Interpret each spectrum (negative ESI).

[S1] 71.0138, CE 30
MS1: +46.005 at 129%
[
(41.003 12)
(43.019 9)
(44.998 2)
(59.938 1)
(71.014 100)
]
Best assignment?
C3H3O2-; most likely C3H4O2 as [M-H]-. No structure assigned. Confidence 0.95. tR 2.2 min.
Structure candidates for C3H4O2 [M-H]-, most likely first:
  Acrylic acid, C=CC(=O)O, p=0.36
  other, p=0.64
Assigned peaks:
  m/z 41.003 C2HO- loss of CH2O
  m/z 43.019 C2H3O- loss of CO
  m/z 44.998 CHO2- loss of C2H2
  m/z 71.014 C3H3O2- precursor

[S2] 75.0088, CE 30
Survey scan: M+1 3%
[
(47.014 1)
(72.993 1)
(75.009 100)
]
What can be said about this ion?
The ion is C2H3O3-. May be an in-source fragment. tR 2.5 min.

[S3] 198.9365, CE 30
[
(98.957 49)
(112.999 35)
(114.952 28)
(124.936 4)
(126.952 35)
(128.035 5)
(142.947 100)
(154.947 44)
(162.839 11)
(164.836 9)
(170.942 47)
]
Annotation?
Likely inorganic or metal-containing ion. Confidence 0.80. tR 2.5 min.

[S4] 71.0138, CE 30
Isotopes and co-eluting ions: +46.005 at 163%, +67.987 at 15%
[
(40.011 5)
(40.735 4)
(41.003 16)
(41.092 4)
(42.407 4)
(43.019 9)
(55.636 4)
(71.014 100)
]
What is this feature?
C3H3O2-; most likely C3H4O2 as [M-H]-. No structure assigned. Confidence 0.93. tR 2.4 min.
Structure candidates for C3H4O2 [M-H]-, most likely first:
  Acrylic acid, C=CC(=O)O, p=0.35
  other, p=0.65
Assigned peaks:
  m/z 41.003 C2HO- loss of CH2O
  m/z 43.019 C2H3O- loss of CO
  m/z 71.014 C3H3O2- precursor

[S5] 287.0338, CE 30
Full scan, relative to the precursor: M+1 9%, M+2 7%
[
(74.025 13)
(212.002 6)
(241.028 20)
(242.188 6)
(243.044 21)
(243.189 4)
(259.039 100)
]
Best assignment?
Neutral losses: CO to 259.039, CO2 to 243.044, CH2O2 to 241.028. Fragments with one fitting formula: 74.025 C2H4NO2-. No confident formula. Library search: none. tR 2.4 min.

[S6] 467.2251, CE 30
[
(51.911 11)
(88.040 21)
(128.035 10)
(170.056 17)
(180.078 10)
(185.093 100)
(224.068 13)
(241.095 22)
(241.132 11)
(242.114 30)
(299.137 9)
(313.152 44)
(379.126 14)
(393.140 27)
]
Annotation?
[M-H]- of C20H32N6O7; probably CC(NC(=O)C1CCCN1C(=O)CNC(=O)C(C)NC(=O)C1CCCN1C(=O)CN)C(=O)O or a near isomer. Confidence 0.71. The spectrum may be mixed. tR 2.2 min.
Structure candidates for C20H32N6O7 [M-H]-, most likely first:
  CC(NC(=O)C1CCCN1C(=O)CNC(=O)C(C)NC(=O)C1CCCN1C(=O)CN)C(=O)O, p=0.71
  other, p=0.29
Assigned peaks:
  m/z 88.040 C3H6NO2-
  m/z 128.035 C5H6NO3-
  m/z 170.056 C6H8N3O3-
  m/z 180.078 C8H10N3O2-
  m/z 185.093 C8H13N2O3-
  m/z 224.068 C9H10N3O4-
  m/z 241.095 C9H13N4O4-
  m/z 241.132 C12H19NO4-•
  m/z 242.114 C10H16N3O4-
  m/z 299.137 C12H19N4O5-
  m/z 313.152 C13H21N4O5-
  m/z 379.126 C16H19N4O7- loss of C4H12N2

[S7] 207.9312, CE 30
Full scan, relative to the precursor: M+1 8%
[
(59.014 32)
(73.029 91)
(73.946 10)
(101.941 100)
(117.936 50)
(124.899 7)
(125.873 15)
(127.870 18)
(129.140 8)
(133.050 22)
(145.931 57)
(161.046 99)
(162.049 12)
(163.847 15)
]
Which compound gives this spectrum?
Likely inorganic or metal-containing ion. Confidence 0.80. tR 2.2 min.

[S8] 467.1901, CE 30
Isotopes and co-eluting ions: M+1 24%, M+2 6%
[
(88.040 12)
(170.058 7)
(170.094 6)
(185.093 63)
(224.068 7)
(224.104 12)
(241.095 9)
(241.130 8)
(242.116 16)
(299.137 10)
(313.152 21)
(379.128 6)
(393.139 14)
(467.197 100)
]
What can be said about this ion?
Fragments with one fitting formula: 170.094 C7H12N3O2-, 170.058 C6H8N3O3-, 88.040 C3H6NO2-. Ranked ion formulas (unconfirmed): C19H27N6O8-, score 0.40. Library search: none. tR 2.3 min.

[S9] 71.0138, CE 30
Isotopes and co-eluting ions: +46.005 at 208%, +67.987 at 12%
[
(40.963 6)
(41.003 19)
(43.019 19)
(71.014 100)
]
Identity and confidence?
C3H3O2-; most likely C3H4O2 as [M-H]-. No structure assigned. Confidence 0.82. tR 2.5 min.
Structure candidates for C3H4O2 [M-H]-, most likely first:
  Acrylic acid, C=CC(=O)O, p=0.17
  2-Hydroxyprop-2-enal, C=C(O)C=O, p=0.06
  2H-oxet-3-ol, OC1=COC1, p=0.04
  cycloprop-2-ene-1,2-diol, OC1=CC1O, p=0.03
  beta-propiolactone, O=C1CCO1, p=0.03
  other, p=0.67
Assigned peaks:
  m/z 41.003 C2HO- loss of CH2O
  m/z 43.019 C2H3O- loss of CO
  m/z 71.014 C3H3O2- precursor

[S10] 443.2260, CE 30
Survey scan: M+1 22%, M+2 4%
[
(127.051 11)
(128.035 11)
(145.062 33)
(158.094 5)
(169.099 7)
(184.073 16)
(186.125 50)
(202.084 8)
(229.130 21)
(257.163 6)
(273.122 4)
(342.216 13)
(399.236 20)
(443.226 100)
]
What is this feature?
[M-H]- of C18H32N6O7; a weak lead is CCC(C)C(NC(=O)CN)C(=O)NC(C)C(=O)NCC(=O)NC(CCC(N)=O)C(=O)O or something close to it. Confidence 0.51. tR 2.4 min.
Structure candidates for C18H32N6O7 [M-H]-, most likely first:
  CCC(C)C(NC(=O)CN)C(=O)NC(C)C(=O)NCC(=O)NC(CCC(N)=O)C(=O)O, p=0.32
  CC(C)CC(NC(=O)CN)C(=O)NC(C)C(=O)NCC(=O)NC(CCC(N)=O)C(=O)O (in silico), p=0.04
  other, p=0.64
Assigned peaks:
  m/z 127.051 C5H7N2O2-
  m/z 128.035 C5H6NO3-
  m/z 145.062 C5H9N2O3-
  m/z 158.094 C6H12N3O2-
  m/z 169.099 C8H13N2O2-
  m/z 184.073 C7H10N3O3-
  m/z 186.125 C8H16N3O2-
  m/z 202.084 C7H12N3O4-
  m/z 229.130 C9H17N4O3-
  m/z 257.163 C11H21N4O3-
  m/z 342.216 C15H28N5O4-
  m/z 399.236 C17H31N6O5- loss of CO2
  m/z 443.226 C18H31N6O7- precursor

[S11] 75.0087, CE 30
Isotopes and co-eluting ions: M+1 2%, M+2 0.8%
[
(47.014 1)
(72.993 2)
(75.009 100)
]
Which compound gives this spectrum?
The ion is C2H3O3-. May be an in-source fragment. tR 2.3 min.

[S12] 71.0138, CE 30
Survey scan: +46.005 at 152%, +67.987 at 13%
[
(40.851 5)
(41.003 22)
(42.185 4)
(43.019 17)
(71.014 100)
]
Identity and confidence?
C3H3O2-; most likely C3H4O2 as [M-H]-. No structure assigned. Confidence 0.95. tR 2.3 min.
Structure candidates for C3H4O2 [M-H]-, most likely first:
  Acrylic acid, C=CC(=O)O, p=0.36
  other, p=0.64
Assigned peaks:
  m/z 41.003 C2HO- loss of CH2O
  m/z 43.019 C2H3O- loss of CO
  m/z 71.014 C3H3O2- precursor

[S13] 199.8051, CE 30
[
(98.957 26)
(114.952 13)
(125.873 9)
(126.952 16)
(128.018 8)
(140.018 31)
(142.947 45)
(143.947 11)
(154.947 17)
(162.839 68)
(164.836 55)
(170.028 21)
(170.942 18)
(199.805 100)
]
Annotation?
Likely inorganic or metal-containing ion. Confidence 0.80. The spectrum may be mixed. tR 2.5 min.

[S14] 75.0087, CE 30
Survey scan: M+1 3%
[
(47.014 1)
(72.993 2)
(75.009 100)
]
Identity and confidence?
The ion is C2H3O3-. May be an in-source fragment. tR 2.3 min.

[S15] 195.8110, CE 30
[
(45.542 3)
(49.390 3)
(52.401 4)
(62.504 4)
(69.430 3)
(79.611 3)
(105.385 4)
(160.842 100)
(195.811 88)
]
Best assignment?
Likely inorganic or metal-containing ion. A better scan would help confirm this. Confidence 0.74. tR 2.5 min.

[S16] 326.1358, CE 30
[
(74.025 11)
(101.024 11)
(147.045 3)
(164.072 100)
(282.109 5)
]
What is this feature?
Ranked ion formulas (unconfirmed): C14H20N3O6-, score 0.93. The first would be C14H21N3O6 as [M-H]-. If C14H20N3O6-: fragments: 282.109 C12H16N3O5-, 164.072 C9H10NO2-, 101.024 C4H5O3-, 74.025 C2H4NO2-. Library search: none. The spectrum may be mixed. tR 2.3 min.

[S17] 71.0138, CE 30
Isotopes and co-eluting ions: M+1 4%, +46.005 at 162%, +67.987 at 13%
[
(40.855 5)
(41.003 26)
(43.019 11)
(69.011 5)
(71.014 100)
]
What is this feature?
The ion is C3H3O2-. Confidence 0.95. tR 2.2 min.
Structure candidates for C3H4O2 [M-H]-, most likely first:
  Acrylic acid, C=CC(=O)O, p=0.17
  other, p=0.83
Assigned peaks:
  m/z 41.003 C2HO- loss of CH2O
  m/z 43.019 C2H3O- loss of CO

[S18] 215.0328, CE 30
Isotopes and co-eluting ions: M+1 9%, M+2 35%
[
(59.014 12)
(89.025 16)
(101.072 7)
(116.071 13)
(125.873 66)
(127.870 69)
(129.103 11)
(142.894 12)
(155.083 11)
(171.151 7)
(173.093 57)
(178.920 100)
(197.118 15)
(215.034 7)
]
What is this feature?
Likely inorganic or metal-containing ion. Confidence 0.80. tR 2.4 min.

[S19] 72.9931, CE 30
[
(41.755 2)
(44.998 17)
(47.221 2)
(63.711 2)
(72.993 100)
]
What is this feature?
[M-H]- of C2H2O3; best candidate, uncertain: glyoxylate, O=CC(=O)O. A better scan would help confirm this. Confidence 0.65. tR 2.2 min.
Structure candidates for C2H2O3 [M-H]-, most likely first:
  glyoxylate, O=CC(=O)O, p=0.65
  2,4-dioxabicyclo[1.1.0]butan-1-ol, OC12OC1O2, p=0.05
  3-hydroxyoxiran-2-one, O=C1OC1O, p=0.04
  other, p=0.26
Assigned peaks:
  m/z 44.998 CHO2- loss of CO
  m/z 72.993 C2HO3- precursor

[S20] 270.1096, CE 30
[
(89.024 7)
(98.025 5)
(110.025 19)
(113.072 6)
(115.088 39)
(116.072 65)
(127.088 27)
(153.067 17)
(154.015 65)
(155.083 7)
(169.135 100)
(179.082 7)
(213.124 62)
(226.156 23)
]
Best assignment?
Tentative composition C11H16N3O5-. Confidence 0.51. The spectrum may be mixed. tR 2.2 min.
Assigned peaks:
  m/z 89.024 C3H5O3-
  m/z 98.025 C4H4NO2-
  m/z 110.025 C5H4NO2-
  m/z 113.072 C5H9N2O-
  m/z 115.088 C5H11N2O-
  m/z 116.072 C5H10NO2-
  m/z 127.088 C6H11N2O-
  m/z 153.067 C7H9N2O2-
  m/z 154.015 C6H4NO4-
  m/z 155.083 C7H11N2O2-
  m/z 179.082 C9H11N2O2- loss of C2H5NO3

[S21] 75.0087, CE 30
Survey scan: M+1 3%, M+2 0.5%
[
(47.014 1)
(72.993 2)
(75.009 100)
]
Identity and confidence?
The ion is C2H3O3-. May be an in-source fragment. tR 2.2 min.

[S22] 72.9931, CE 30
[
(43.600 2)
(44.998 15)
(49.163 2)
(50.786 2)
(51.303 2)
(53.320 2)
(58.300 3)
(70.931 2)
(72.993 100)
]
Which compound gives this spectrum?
The ion is C2HO3-. A better scan would help confirm this. tR 2.4 min.

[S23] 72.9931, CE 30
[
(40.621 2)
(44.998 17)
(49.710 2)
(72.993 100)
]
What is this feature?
The ion is C2HO3-. A better scan would help confirm this. Confidence 0.98. tR 2.5 min.
Structure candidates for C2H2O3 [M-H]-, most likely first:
  glyoxylate, O=CC(=O)O, p=0.37
  other, p=0.63
Assigned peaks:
  m/z 44.998 CHO2- loss of CO
  m/z 72.993 C2HO3- precursor

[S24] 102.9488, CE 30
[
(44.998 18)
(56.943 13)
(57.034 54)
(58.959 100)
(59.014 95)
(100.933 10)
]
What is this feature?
Neutral losses: CO2 to 58.959. No confident formula. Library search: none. The spectrum may be mixed. tR 2.2 min.

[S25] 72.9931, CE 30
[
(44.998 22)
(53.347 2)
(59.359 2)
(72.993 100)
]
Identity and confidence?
C2HO3-; most likely C2H2O3 as [M-H]-. No structure assigned. A better scan would help confirm this. Confidence 0.71. tR 2.3 min.
Structure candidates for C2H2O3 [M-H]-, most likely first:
  glyoxylate, O=CC(=O)O, p=0.38
  3-hydroxyoxiran-2-one, O=C1OC1O, p=0.05
  2,4-dioxabicyclo[1.1.0]butan-1-ol, OC12OC1O2, p=0.04
  other, p=0.53
Assigned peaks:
  m/z 44.998 CHO2- loss of CO
  m/z 72.993 C2HO3- precursor

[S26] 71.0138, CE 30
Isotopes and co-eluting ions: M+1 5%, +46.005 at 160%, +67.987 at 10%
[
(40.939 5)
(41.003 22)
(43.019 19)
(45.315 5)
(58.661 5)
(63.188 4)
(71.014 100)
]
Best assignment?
C3H3O2-; most likely C3H4O2 as [M-H]-. No structure assigned. Confidence 0.98. tR 2.4 min.
Structure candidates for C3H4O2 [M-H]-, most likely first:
  Acrylic acid, C=CC(=O)O, p=0.07
  2H-oxet-3-ol, OC1=COC1, p=0.04
  2-Hydroxyprop-2-enal, C=C(O)C=O, p=0.04
  beta-propiolactone, O=C1CCO1, p=0.03
  other, p=0.82
Assigned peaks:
  m/z 41.003 C2HO- loss of CH2O
  m/z 43.019 C2H3O- loss of CO
  m/z 71.014 C3H3O2- precursor

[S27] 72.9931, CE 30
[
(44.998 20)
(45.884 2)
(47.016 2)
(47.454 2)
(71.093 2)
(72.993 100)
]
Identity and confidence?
The ion is C2HO3-. Confidence 1.00. tR 2.5 min.
Structure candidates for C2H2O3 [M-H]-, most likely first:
  glyoxylate, O=CC(=O)O, p=0.24
  other, p=0.76
Assigned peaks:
  m/z 44.998 CHO2- loss of CO
  m/z 72.993 C2HO3- precursor

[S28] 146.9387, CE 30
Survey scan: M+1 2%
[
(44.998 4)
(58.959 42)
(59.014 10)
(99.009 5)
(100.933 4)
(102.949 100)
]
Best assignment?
Probably not a sample metabolite as such: iron adduct ion, FeC2H3O4-. Confidence 0.97. tR 2.2 min.

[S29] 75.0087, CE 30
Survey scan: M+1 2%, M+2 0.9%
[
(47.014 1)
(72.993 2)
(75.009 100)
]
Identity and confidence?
The ion is C2H3O3-. May be an in-source fragment. tR 2.4 min.

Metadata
Source: Lacticaseibacillus casei
Instrument: Thermo Orbitrap Exploris 120
Dose: 1.5 mM
Time: 2 hours
Medium: MRS
Treatment: hydrogen peroxide oxidative stress
Genotype: evolved strain
Material: bacterial cells
Method: negative ion mode, reversed phase
Study: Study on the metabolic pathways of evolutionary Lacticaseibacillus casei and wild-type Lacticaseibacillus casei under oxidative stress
